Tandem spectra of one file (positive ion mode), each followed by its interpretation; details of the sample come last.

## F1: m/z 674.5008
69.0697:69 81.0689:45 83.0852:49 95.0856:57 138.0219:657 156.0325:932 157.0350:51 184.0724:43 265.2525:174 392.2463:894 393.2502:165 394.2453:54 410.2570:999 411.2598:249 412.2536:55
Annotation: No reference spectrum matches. Formula: undetermined. By mass alone: 95.0856 C7H11+, 69.0697 C5H9+. Elutes at 1240 s.

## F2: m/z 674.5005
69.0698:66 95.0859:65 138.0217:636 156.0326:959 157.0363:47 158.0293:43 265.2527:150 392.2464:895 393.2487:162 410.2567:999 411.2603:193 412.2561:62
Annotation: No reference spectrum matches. Formula: undetermined. By mass alone: 95.0859 C7H11+, 69.0698 C5H9+. Elutes at 1241 s.

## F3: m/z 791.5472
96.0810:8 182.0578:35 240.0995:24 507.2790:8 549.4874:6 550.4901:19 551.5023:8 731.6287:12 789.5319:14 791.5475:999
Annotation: Tentative composition C40H80NaO13+. This ion alone may not settle the call. (p = 0.62). Elutes at 1268 s.
Peak formulas, by exact mass: 182.0578 C9H10O4+•; 240.0995 C12H16O5+•; 507.2790 C22H44NaO11+; 549.4874 C33H66NaO4+; 791.5475 precursor

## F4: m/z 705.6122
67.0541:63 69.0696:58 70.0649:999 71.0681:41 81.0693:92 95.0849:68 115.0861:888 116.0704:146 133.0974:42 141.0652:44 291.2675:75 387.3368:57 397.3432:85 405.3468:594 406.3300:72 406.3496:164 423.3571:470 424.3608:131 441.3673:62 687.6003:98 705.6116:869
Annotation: C43H81N2O5+; most likely C43H80N2O5 as [M+H]+. No structure assigned. Likely class: Carboxylic acids and derivatives. (p = 0.97). Elutes at 1294 s.
Peak formulas, by exact mass: 67.0541 C5H7+; 69.0696 C5H9+; 70.0649 C4H8N+; 81.0693 C6H9+; 95.0849 C7H11+; 115.0861 C5H11N2O+; 116.0704 C5H10NO2+; 133.0974 C5H13N2O2+; 141.0652 C6H9N2O2+; 291.2675 C20H35O+; 387.3368 C25H43N2O+; 397.3432 C23H45N2O3+; 405.3468 C25H45N2O2+; 406.3300 C25H44NO3+; 423.3571 C25H47N2O3+; 441.3673 C25H49N2O4+; 687.6003 C43H79N2O4+ (loss of H2O); 705.6116 precursor
Chance of each structure for C43H80N2O5 [M+H]+: CCCCCCCCC=CCCCCCCCC(=O)OC(CCCCCCCC=CCCCCCCCC)CC(=O)NC(CCCN)C(=O)O (in silico) 16%; not listed 84%

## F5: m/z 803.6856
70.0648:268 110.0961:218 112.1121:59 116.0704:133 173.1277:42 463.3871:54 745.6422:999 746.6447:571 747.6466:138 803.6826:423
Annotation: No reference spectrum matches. Formula: undetermined. By mass alone: 116.0704 C5H10NO2+, 112.1121 C7H14N+, 110.0961 C7H12N+, 70.0648 C4H8N+. Possible markers: 70.0648 (proline immonium). Elutes at 1294 s.

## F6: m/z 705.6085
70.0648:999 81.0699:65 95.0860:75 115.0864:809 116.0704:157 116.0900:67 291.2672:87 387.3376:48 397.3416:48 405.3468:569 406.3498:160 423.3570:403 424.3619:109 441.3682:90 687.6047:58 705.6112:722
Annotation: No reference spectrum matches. Formula: undetermined. By mass alone: 116.0704 C5H10NO2+, 115.0864 C5H11N2O+, 95.0860 C7H11+, 81.0699 C6H9+, 70.0648 C4H8N+. Possible markers: 70.0648 (proline immonium). Elutes at 1296 s.

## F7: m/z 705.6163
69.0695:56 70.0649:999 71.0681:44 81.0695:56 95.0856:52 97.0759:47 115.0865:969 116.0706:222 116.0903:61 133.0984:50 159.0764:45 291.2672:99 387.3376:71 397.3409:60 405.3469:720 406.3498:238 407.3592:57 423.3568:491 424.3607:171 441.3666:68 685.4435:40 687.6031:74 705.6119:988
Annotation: C43H81N2O5+; most likely C43H80N2O5 as [M+H]+. No structure assigned. Likely class: Carboxylic acids and derivatives. (p = 0.97). Elutes at 1297 s.
Peak formulas, by exact mass: 69.0695 C5H9+; 70.0649 C4H8N+; 81.0695 C6H9+; 95.0856 C7H11+; 97.0759 C5H9N2+; 115.0865 C5H11N2O+; 116.0706 C5H10NO2+; 159.0764 C6H11N2O3+; 291.2672 C20H35O+; 387.3376 C25H43N2O+; 397.3409 C23H45N2O3+; 405.3469 C25H45N2O2+; 423.3568 C25H47N2O3+; 441.3666 C25H49N2O4+; 687.6031 C43H79N2O4+ (loss of H2O); 705.6119 precursor
Chance of each structure for C43H80N2O5 [M+H]+: CCCCCCCCC=CCCCCCCCC(=O)OC(CCCCCCCC=CCCCCCCCC)CC(=O)NC(CCCN)C(=O)O (in silico) 16%; not listed 84%

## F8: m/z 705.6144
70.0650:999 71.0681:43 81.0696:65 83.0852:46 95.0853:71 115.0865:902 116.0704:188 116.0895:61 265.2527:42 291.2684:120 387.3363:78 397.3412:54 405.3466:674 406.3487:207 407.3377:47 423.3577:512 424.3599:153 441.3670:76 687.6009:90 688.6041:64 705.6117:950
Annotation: C43H81N2O5+; most likely C43H80N2O5 as [M+H]+. No structure assigned. (p = 0.97). Elutes at 1299 s.
Peak formulas, by exact mass: 70.0650 C4H8N+; 81.0696 C6H9+; 83.0852 C6H11+; 95.0853 C7H11+; 115.0865 C5H11N2O+; 116.0704 C5H10NO2+; 265.2527 C18H33O+; 291.2684 C20H35O+; 387.3363 C25H43N2O+; 397.3412 C23H45N2O3+; 405.3466 C25H45N2O2+; 423.3577 C25H47N2O3+; 441.3670 C25H49N2O4+; 687.6009 C43H79N2O4+ (loss of H2O); 705.6117 precursor
Chance of each structure for C43H80N2O5 [M+H]+: CCCCCCCCC=CCCCCCCCC(=O)OC(CCCCCCCC=CCCCCCCCC)CC(=O)NC(CCCN)C(=O)O (in silico) 16%; not listed 84%

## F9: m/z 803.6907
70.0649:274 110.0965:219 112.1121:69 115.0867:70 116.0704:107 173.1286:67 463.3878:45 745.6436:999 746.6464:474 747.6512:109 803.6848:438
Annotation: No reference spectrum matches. Formula: undetermined. By mass alone: 116.0704 C5H10NO2+, 115.0867 C5H11N2O+, 112.1121 C7H14N+, 110.0965 C7H12N+, 70.0649 C4H8N+. Possible markers: 70.0649 (proline immonium). Elutes at 1299 s.

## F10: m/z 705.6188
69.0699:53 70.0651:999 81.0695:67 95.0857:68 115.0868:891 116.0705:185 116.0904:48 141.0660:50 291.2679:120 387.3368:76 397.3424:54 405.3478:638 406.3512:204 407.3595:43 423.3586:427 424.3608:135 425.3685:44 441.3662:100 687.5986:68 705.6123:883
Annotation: C43H81N2O5+; most likely C43H80N2O5 as [M+H]+. No structure assigned. Likely class: Carboxylic acids and derivatives. (p = 0.97). Elutes at 1300 s.
Peak formulas, by exact mass: 69.0699 C5H9+; 70.0651 C4H8N+; 81.0695 C6H9+; 95.0857 C7H11+; 115.0868 C5H11N2O+; 116.0705 C5H10NO2+; 141.0660 C6H9N2O2+; 291.2679 C20H35O+; 387.3368 C25H43N2O+; 397.3424 C23H45N2O3+; 405.3478 C25H45N2O2+; 423.3586 C25H47N2O3+; 705.6123 precursor
Chance of each structure for C43H80N2O5 [M+H]+: CCCCCCCCC=CCCCCCCCC(=O)OC(CCCCCCCC=CCCCCCCCC)CC(=O)NC(CCCN)C(=O)O (in silico) 16%; not listed 84%

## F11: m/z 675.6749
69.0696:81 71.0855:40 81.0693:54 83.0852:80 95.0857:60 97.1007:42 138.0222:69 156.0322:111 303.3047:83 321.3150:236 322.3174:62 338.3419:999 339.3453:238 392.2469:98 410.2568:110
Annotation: The ion at 338.3419 would be the monomer if this is a proton-bound dimer. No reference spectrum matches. Ranked ion formulas (unconfirmed): C44H87N2O2+ (71% of fragment height). By mass alone: 95.0857 C7H11+, 83.0852 C6H11+, 81.0693 C6H9+, 69.0696 C5H9+. Elutes at 1307 s.

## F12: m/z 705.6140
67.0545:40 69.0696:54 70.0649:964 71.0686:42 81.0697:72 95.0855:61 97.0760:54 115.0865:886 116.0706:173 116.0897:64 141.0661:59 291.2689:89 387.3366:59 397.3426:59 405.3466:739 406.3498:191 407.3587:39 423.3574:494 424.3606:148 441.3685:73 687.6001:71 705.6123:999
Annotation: C43H81N2O5+; most likely C43H80N2O5 as [M+H]+. No structure assigned. Likely class: Carboxylic acids and derivatives. (p = 0.97). Elutes at 1308 s.
Peak formulas, by exact mass: 67.0545 C5H7+; 69.0696 C5H9+; 70.0649 C4H8N+; 81.0697 C6H9+; 95.0855 C7H11+; 97.0760 C5H9N2+; 115.0865 C5H11N2O+; 116.0706 C5H10NO2+; 141.0661 C6H9N2O2+; 291.2689 C20H35O+; 387.3366 C25H43N2O+; 397.3426 C23H45N2O3+; 405.3466 C25H45N2O2+; 423.3574 C25H47N2O3+; 441.3685 C25H49N2O4+; 687.6001 C43H79N2O4+ (loss of H2O); 705.6123 precursor
Chance of each structure for C43H80N2O5 [M+H]+: CCCCCCCCC=CCCCCCCCC(=O)OC(CCCCCCCC=CCCCCCCCC)CC(=O)NC(CCCN)C(=O)O (in silico) 16%; not listed 84%

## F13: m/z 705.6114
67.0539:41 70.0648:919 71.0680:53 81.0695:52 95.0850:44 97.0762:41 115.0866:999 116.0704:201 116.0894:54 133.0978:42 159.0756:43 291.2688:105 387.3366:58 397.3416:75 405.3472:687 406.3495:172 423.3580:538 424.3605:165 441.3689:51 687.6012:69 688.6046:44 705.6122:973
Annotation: C43H81N2O5+; most likely C43H80N2O5 as [M+H]+. No structure assigned. (p = 0.97). Elutes at 1309 s.
Peak formulas, by exact mass: 67.0539 C5H7+; 70.0648 C4H8N+; 81.0695 C6H9+; 95.0850 C7H11+; 97.0762 C5H9N2+; 115.0866 C5H11N2O+; 116.0704 C5H10NO2+; 133.0978 C5H13N2O2+; 159.0756 C6H11N2O3+; 291.2688 C20H35O+; 387.3366 C25H43N2O+; 397.3416 C23H45N2O3+; 405.3472 C25H45N2O2+; 423.3580 C25H47N2O3+; 441.3689 C25H49N2O4+; 687.6012 C43H79N2O4+ (loss of H2O); 705.6122 precursor
Chance of each structure for C43H80N2O5 [M+H]+: CCCCCCCCC=CCCCCCCCC(=O)OC(CCCCCCCC=CCCCCCCCC)CC(=O)NC(CCCN)C(=O)O (in silico) 16%; not listed 84%

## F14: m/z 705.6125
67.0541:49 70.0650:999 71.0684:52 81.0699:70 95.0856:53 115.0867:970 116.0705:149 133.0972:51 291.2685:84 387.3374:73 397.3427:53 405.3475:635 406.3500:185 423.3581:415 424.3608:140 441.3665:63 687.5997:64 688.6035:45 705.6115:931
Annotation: C43H81N2O5+; most likely C43H80N2O5 as [M+H]+. No structure assigned. Likely class: Carboxylic acids and derivatives. (p = 0.97). Elutes at 1311 s.
Peak formulas, by exact mass: 67.0541 C5H7+; 70.0650 C4H8N+; 81.0699 C6H9+; 95.0856 C7H11+; 115.0867 C5H11N2O+; 116.0705 C5H10NO2+; 133.0972 C5H13N2O2+; 291.2685 C20H35O+; 387.3374 C25H43N2O+; 397.3427 C23H45N2O3+; 405.3475 C25H45N2O2+; 423.3581 C25H47N2O3+; 441.3665 C25H49N2O4+; 705.6115 precursor
Chance of each structure for C43H80N2O5 [M+H]+: CCCCCCCCC=CCCCCCCCC(=O)OC(CCCCCCCC=CCCCCCCCC)CC(=O)NC(CCCN)C(=O)O (in silico) 16%; not listed 84%

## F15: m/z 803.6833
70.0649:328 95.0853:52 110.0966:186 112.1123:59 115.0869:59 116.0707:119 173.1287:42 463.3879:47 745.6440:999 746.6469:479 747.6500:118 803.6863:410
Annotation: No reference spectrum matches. Formula: undetermined. By mass alone: 116.0707 C5H10NO2+, 115.0869 C5H11N2O+, 112.1123 C7H14N+, 110.0966 C7H12N+, 95.0853 C7H11+, 70.0649 C4H8N+. Possible markers: 70.0649 (proline immonium). Elutes at 1313 s.

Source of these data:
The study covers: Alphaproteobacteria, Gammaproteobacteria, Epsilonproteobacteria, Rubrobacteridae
Mass spectrometer: maXis
Material: bacterial cells
Extract: acetone extract of biomass
Method: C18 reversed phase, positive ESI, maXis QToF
Title: A metabolomics toolbox to assess and compare the metabolic potential of unexplored recalcitrant bacteria
Repository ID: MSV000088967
